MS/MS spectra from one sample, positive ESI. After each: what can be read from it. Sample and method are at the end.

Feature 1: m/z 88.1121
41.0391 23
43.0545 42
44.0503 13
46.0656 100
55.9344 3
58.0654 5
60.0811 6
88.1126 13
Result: Ion C5H14N+, likely [M+H]+ of C5H13N; structure open.
Structure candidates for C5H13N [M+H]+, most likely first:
  N-ethylpropan-1-amine, CCCNCC (0.16)
  N,N-dimethylpropan-1-amine, CCCN(C)C (0.08)
  N-ethylpropan-2-amine, CCNC(C)C (0.04)
  methanidyl-methyl-propan-2-ylazanium, [CH2-][NH+](C)C(C)C (0.03)
  other (0.69)
Annotated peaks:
  m/z 88.1126 precursor
  m/z 60.0811 C3H10N+ loss of C2H4
  m/z 58.0654 C3H8N+ loss of C2H6
  m/z 46.0656 C2H8N+ loss of C3H6
  m/z 44.0503 C2H6N+ loss of C3H8
  m/z 43.0545 C3H7+ loss of C2H7N
  m/z 41.0391 C3H5+ loss of C2H9N

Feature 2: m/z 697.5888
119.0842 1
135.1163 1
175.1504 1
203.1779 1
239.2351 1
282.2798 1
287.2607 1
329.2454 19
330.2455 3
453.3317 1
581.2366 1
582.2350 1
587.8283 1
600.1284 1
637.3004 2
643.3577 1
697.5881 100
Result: Ion C47H78NaO2+, likely [M+Na]+ of C47H78O2; structure open. A better scan would help confirm this.
Annotated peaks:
  m/z 697.5881 precursor
  m/z 329.2454 C20H34NaO2+
  m/z 135.1163 C10H15+

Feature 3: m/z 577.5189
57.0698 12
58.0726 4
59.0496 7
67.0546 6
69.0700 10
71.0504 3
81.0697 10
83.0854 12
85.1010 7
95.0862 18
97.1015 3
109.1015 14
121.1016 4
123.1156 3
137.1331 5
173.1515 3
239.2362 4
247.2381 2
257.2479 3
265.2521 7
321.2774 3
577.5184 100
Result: Ion C37H69O4+, likely [M+H-H2O]+ of C37H70O5; structure open.
Annotated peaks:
  m/z 577.5184 precursor
  m/z 321.2774 C21H37O2+
  m/z 265.2521 C18H33O+
  m/z 257.2479 C16H33O2+
  m/z 239.2362 C16H31O+
  m/z 137.1331 C10H17+
  m/z 121.1016 C9H13+
  m/z 109.1015 C8H13+
  m/z 97.1015 C7H13+
  m/z 95.0862 C7H11+
  m/z 85.1010 C6H13+
  m/z 83.0854 C6H11+
  m/z 81.0697 C6H9+
  m/z 69.0700 C5H9+
  m/z 67.0546 C5H7+
  m/z 59.0496 C3H7O+
  m/z 57.0698 C4H9+

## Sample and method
Species: Homo sapiens
Acquired on: 6545 Q-TOF LC/MS
Sample: dose: 30 uL injection
Study: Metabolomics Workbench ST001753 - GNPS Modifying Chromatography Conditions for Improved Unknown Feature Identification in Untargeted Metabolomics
Tags: GNPS
